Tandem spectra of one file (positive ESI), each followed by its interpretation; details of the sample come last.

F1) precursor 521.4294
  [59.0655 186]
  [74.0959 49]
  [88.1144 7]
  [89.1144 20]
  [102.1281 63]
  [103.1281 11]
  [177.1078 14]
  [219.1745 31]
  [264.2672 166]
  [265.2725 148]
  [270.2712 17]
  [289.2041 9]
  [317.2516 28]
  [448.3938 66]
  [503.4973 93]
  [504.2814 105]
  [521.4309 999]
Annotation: Tentative composition C31H57N2O4+. Another ion of the same compound would help confirm this. RT 4.8 min.

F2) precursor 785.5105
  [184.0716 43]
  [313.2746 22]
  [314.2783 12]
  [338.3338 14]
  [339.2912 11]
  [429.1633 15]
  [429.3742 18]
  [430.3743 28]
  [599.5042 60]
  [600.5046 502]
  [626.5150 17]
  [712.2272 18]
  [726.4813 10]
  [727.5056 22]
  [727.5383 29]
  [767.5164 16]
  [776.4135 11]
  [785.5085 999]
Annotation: Tentative composition C42H75NO10P+. The selected precursor is its M+1 isotope peak. Estimated probability 0.60. RT 5.4 min.

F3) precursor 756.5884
  [184.0722 172] "C5H15NO4P+"
  [615.5317 999] "C40H71O4+"
  [713.4420 32]
Annotation: Tentative composition C43H83NO7P+. Likely class: Glycerophospholipids. Estimated probability 0.68. RT 6.7 min.

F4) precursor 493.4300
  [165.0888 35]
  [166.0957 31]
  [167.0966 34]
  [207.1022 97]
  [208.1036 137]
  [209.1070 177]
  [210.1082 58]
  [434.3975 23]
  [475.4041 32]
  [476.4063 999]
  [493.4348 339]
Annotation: Tentative formulas, best first: C25H57N4O5+, score 0.09. RT 7.2 min.

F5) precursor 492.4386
  [102.1285 100]
  [181.0838 27]
  [363.1686 49]
  [419.2357 42]
  [447.3824 999] "C29H51O3+"
  [475.2948 89]
Annotation: Tentative composition C31H58NO3+. Estimated probability 0.50. RT 4.8 min.

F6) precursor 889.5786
  [184.0734 120] "C9H12O4+•"
  [629.5490 839] "C41H73O4+"
  [704.5667 103]
  [758.5646 999]
  [872.5844 28]
  [889.5795 302] "precursor"
Annotation: Ion formula C47H86O13P+; adduct and structure open. Likely class: Glycerophospholipids. Estimated probability 0.96. RT 6.2 min.

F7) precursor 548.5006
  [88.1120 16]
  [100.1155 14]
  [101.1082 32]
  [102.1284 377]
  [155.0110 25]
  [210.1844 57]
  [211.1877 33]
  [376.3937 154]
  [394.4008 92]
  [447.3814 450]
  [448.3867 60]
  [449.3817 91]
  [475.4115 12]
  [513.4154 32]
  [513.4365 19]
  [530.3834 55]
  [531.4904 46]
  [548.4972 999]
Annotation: Tentative formulas, best first: C35H66NO3+, score 0.73. Top candidate: [M+H]+ of C35H65NO3. If C35H66NO3+: fragment formulas: 447.3814 C29H51O3+, 376.3937 C26H50N+, 210.1844 C13H24NO+, 102.1284 C6H16N+. RT 4.8 min.

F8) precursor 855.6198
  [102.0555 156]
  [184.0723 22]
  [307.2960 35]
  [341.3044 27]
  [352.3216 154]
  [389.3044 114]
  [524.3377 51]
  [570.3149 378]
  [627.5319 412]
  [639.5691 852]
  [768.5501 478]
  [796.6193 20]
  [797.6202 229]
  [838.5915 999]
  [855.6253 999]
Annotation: Losses from the precursor: NH3 to 838.5915. Fragments with one fitting formula: 102.0555 C4H8NO2+. RT 6.9 min.

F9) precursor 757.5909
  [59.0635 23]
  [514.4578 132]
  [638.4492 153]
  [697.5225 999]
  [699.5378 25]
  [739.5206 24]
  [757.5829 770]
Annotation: Tentative formulas, best first: C42H81N2O9+, score 0.09. RT 5.0 min.

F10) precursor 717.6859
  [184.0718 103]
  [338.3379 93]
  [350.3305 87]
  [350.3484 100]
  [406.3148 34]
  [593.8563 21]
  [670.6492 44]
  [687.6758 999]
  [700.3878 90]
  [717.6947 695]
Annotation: Losses from the precursor: CH2O to 687.6758. Tentative formulas, best first: C46H89N2O3+, score 0.13. RT 4.4 min.

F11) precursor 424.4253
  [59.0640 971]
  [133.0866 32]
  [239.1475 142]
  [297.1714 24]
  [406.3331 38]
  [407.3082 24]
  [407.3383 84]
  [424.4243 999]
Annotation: Ion formula C26H54N3O+; adduct and structure open. Another ion of the same compound would help confirm this. Some main peaks are unassigned, so the spectrum may be mixed. RT 5.4 min.

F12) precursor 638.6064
  [283.2623 117] "C18H35O2+"
  [311.2934 135] "C20H39O2+"
  [521.5086 6] "C38H65+"
  [523.4705 8] "C33H63O4+"
  [638.6052 999] "precursor"
Annotation: Tentative composition C40H80NO4+. Estimated probability 0.82. RT 6.8 min.

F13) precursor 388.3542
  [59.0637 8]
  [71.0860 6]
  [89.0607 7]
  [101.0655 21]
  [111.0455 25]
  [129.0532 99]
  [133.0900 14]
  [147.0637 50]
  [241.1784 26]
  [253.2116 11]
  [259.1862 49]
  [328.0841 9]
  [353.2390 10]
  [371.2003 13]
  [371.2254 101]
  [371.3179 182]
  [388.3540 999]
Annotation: Ion formula C24H47NNaO+; adduct and structure open. Another ion of the same compound would help confirm this. RT 5.4 min.

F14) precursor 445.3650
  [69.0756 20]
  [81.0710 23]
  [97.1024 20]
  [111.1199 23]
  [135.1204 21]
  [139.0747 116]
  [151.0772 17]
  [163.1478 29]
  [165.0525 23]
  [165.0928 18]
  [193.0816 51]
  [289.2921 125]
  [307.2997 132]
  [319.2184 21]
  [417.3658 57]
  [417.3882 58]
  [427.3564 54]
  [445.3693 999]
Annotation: Losses from the precursor: H2O to 427.3564. Fragments with one fitting formula: 163.1478 C12H19+. RT 6.9 min.

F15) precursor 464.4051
  [163.1119 27]
  [165.0908 134] "C10H13O2+"
  [429.3719 999] "C29H49O2+"
  [447.3824 171] "C29H51O3+"
Annotation: Likely formula C29H50O3 ([M+NH4]+, ion C29H54NO3+). Likely class: Prenol lipids. Estimated probability 0.87. RT 5.4 min.
Structure candidates for C29H50O3 [M+NH4]+, most likely first: Tocopherylquinone, CC1=C(C)C(=O)C(CCC(C)(O)CCCC(C)CCCC(C)CCCC(C)C)=C(C)C1=O (30%) | Cc1c(C)c2c(c(C)c1O)CCC(C)(CCCC(C)CCCC(C)CCCC(C)(C)O)O2 (17%) | Cc1c(O)c(C)c2c(c1CO)OC(C)(CCCC(C)CCCC(C)CCCC(C)C)CC2 (16%) | CCCCCCCCCCCCCCCCC(C)(O)CCC1=C(C)C(=O)C(C)=C(C)C1=O (8%) | other (29%)

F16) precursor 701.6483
  [184.0716 59]
  [360.3222 190] "C22H43NNaO+"
  [361.3238 25]
  [362.3295 62]
  [363.0778 47]
  [363.3495 56]
  [364.3308 50]
  [367.0203 31]
  [368.0264 28]
  [390.3344 999] "C23H45NNaO2+"
  [425.0865 81]
  [496.4167 58]
  [512.3975 33]
  [628.2503 135]
  [666.5132 38]
  [684.3021 26]
  [684.5291 34]
  [701.6384 135]
Annotation: Tentative composition C43H86N2NaO3+. Another ion of the same compound would help confirm this. Estimated probability 0.66. RT 4.4 min.

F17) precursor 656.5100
  [109.1046 13]
  [155.1039 33]
  [210.1069 12]
  [266.1730 23] "C15H24NO3+"
  [309.0526 10]
  [383.2429 333] "C21H35O6+"
  [467.3746 470] "C28H51O5+"
  [591.3665 14]
  [639.4701 32]
  [656.5082 999] "precursor"
Annotation: Tentative composition C37H70NO8+. RT 4.8 min.

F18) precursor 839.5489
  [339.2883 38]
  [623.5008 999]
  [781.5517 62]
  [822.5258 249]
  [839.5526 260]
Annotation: Tentative composition C48H81NaO8P+. Another ion of the same compound would help confirm this. Estimated probability 0.53. RT 5.4 min.

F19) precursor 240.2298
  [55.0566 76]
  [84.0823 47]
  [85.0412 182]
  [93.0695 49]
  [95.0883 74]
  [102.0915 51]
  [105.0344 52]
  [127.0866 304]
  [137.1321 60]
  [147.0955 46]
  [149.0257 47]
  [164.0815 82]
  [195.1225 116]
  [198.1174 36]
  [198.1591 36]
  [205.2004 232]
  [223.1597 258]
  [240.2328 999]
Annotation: Fragments with one fitting formula: 137.1321 C10H17+. RT 4.4 min.

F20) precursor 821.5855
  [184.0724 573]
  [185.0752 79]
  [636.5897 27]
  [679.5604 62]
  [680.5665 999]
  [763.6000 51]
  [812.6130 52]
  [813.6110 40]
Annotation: Tentative composition C47H83NO8P+. The selected precursor is its M+1 isotope peak. Estimated probability 0.51. RT 7.0 min.

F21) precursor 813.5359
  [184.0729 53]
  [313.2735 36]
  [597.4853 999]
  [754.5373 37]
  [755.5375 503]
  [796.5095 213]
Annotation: Tentative composition C46H79NaO8P+. Another ion of the same compound would help confirm this. Estimated probability 0.52. RT 5.3 min.

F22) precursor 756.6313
  [264.2666 169] "C18H34N+"
  [363.2847 51]
  [364.2601 41]
  [364.2904 100]
  [365.2657 78] "C22H37O4+"
  [365.2961 54]
  [366.2659 33]
  [391.3183 99] "C25H43O3+"
  [392.3213 202]
  [393.3249 176] "C24H43NO3+•"
  [394.2989 24]
  [558.5579 78] "C38H72NO+"
  [576.5671 320] "C38H74NO2+"
  [594.5797 52] "C38H76NO3+"
  [614.5558 24]
  [615.5652 999]
  [738.6204 809] "C44H84NO7+"
Annotation: Ion formula C44H86NO8+; adduct and structure open. Likely class: Sphingolipids. Estimated probability 0.99. RT 7.3 min.

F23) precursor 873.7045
  [184.0716 83]
  [657.5739 342]
  [786.5955 999] "C44H85NO8P+"
  [856.5986 69]
  [873.6962 38] "precursor"
Annotation: Likely formula C49H94NO8P ([M+NH4]+, ion C49H98N2O8P+). Likely class: Glycerophospholipids. Estimated probability 0.82. RT 6.8 min.

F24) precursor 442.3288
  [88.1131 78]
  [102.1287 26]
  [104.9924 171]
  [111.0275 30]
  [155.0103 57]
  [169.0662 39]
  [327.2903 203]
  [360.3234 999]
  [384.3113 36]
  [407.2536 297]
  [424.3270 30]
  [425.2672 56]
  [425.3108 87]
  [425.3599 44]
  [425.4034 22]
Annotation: Tentative formulas, best first: C21H49NO6P+, score 0.13; C28H44NO3+, score 0.10. RT 4.5 min.

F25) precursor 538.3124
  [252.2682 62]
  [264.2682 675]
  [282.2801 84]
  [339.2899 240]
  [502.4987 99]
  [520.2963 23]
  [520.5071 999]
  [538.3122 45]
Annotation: Tentative composition C25H49NO9P+. This spectrum alone may not be enough to confirm it. RT 6.9 min.

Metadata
Organism: Homo sapiens
Sample metadata: material: cultured cells; genotype: scrambled shRNA control; strain: GSC 8-11
Project: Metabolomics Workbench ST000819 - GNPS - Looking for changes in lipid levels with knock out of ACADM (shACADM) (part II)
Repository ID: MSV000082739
